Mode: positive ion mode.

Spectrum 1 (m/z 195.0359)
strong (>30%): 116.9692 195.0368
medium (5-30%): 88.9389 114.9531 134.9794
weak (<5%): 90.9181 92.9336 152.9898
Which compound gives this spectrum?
Reads as inorganic or metal-containing ion. Confidence 0.80. Eluted at 4.6 min.

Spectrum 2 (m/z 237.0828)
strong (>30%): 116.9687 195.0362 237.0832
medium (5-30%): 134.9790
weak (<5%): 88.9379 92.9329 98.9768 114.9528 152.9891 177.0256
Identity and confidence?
Likely calcium adduct ion: CaC8H21O3S+. Confidence 0.93. Eluted at 4.6 min.

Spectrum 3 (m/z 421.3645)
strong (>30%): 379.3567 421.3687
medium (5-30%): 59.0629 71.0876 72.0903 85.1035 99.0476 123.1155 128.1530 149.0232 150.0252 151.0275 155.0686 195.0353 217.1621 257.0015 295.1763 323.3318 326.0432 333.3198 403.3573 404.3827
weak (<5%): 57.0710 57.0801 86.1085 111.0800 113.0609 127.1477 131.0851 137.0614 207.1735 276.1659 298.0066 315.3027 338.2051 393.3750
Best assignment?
Precursor loses C2H2O to 379.3567. Formula candidates: C25H50NaO3+ (40% of fragment height). Eluted at 4.6 min.

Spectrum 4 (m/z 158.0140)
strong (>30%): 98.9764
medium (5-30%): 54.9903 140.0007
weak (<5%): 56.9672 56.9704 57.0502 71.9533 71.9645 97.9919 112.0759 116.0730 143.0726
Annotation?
Reads as inorganic or metal-containing ion. Confidence 0.80. Eluted at 4.7 min.

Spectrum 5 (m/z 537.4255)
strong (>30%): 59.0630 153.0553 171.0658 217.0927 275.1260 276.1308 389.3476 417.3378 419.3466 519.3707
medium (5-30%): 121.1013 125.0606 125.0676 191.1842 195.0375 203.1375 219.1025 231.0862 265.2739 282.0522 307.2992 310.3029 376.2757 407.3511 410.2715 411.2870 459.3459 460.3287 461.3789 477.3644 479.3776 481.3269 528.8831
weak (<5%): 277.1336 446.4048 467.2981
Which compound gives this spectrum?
By mass alone: 153.0553 C8H9O3+, 125.0606 C7H9O2+, 121.1013 C9H13+. Eluted at 4.7 min.

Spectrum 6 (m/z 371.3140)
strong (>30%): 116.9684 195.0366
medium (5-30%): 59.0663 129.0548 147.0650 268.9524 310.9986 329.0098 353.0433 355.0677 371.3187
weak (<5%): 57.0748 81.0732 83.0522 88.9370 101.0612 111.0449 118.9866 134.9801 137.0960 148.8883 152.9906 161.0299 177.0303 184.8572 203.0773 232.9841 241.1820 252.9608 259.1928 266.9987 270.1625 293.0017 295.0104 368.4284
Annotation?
Ion formula probably C22H43O4+. The call may need more than this one scan. Much of the strong signal is not assigned to this ion. Eluted at 4.7 min.

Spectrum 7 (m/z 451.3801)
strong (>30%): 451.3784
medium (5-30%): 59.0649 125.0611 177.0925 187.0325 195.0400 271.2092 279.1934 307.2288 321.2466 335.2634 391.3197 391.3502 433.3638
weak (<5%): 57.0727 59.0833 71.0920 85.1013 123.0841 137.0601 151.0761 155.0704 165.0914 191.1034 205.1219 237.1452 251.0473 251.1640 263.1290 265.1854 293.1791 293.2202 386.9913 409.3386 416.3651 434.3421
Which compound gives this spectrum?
By mass alone: 85.1013 C6H13+. Eluted at 4.7 min.

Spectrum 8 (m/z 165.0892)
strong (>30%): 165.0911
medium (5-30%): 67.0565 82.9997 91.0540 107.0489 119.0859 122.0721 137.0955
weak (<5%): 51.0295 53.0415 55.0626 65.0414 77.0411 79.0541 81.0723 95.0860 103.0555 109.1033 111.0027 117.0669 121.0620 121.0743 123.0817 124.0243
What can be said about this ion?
Precursor loses CO to 137.0955. By mass alone: 91.0540 C7H7+, 79.0541 C6H7+. Often a marker: 91.0540 (benzyl or tropylium); isomers are possible. Eluted at 4.8 min.

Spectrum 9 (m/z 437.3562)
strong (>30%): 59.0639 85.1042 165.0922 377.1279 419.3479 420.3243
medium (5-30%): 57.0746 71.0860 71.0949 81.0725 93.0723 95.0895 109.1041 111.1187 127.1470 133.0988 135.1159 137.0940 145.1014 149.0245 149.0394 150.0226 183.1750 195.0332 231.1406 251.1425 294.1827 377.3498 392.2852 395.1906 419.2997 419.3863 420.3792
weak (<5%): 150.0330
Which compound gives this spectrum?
Precursor loses H2O to 419.3479. By mass alone: 165.0922 C10H13O2+, 145.1014 C11H13+, 71.0860 C5H11+. Eluted at 4.8 min.

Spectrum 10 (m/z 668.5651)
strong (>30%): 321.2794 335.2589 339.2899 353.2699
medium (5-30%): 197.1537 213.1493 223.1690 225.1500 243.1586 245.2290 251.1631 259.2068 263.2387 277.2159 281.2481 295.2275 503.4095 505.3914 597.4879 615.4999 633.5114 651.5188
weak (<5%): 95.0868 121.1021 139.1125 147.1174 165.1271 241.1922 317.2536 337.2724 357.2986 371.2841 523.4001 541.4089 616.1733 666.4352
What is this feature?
Formula candidates: C43H74NO4+ (85% of fragment height). Eluted at 4.9 min.

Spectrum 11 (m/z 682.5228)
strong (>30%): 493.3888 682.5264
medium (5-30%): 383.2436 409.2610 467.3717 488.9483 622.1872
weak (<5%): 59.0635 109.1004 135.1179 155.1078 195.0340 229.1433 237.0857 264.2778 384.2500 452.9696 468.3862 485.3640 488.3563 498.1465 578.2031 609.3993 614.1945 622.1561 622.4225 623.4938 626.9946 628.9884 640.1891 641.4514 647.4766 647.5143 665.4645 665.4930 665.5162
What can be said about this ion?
Ion formula probably C39H72NO8+. This scan alone may not settle the call. Confidence 0.58. Eluted at 4.9 min.
Peaks:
- 155.1078 C9H15O2+
- 383.2436 C21H35O6+
- 409.2610 C23H37O6+
- 467.3717 C28H51O5+
- 493.3888 C30H53O5+
- 682.5264 C39H72NO8+ (precursor)

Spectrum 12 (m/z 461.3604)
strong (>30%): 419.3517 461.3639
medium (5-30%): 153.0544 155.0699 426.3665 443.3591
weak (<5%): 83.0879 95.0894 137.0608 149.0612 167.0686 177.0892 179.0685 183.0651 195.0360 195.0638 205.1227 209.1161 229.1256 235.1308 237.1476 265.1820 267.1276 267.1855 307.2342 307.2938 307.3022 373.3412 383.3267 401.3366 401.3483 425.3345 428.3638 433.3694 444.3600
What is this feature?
Precursor loses C2H2O to 419.3517. Formula candidates: C27H50NaO4+ (66% of fragment height). Eluted at 4.9 min.

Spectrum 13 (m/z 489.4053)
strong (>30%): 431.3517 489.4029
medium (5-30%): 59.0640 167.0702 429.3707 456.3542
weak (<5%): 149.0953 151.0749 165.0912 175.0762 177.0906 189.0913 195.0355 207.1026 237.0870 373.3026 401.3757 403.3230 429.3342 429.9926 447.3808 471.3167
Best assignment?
Formula candidates: C30H53N2O3+ (53% of fragment height). Eluted at 4.9 min.

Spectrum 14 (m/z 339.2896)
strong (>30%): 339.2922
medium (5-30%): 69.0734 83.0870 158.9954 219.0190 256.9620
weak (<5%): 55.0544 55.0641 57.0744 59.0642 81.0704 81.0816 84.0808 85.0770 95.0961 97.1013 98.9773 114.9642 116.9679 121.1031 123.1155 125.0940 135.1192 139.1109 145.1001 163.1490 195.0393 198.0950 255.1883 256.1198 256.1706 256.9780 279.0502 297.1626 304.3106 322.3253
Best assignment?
By mass alone: 163.1490 C12H19+, 97.1013 C7H13+, 85.0770 C4H9N2+, 84.0808 C5H10N+, 81.0704 C6H9+, 55.0544 C4H7+. Eluted at 5.2 min.

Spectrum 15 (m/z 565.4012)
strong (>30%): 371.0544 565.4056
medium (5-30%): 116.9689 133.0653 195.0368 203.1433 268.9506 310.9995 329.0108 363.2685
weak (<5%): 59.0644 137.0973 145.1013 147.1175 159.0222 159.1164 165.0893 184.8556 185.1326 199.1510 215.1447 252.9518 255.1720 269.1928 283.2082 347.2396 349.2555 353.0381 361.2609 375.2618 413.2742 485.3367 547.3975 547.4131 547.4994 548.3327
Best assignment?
Composition C40H53O2+; not identified further. Much of the strong signal is not assigned to this ion. Eluted at 5.2 min.

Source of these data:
Organism: Homo sapiens
Study design: Lipidomics of subcutaneous white adipose tissue biopsies from patients carrying different hormone-sensitive lipase (HSL) variants. The design compares wild type, heterozygous and knockout HSL carriers.
Material: white subcutaneous adipose tissue
Method: QTOF positive mode
Project: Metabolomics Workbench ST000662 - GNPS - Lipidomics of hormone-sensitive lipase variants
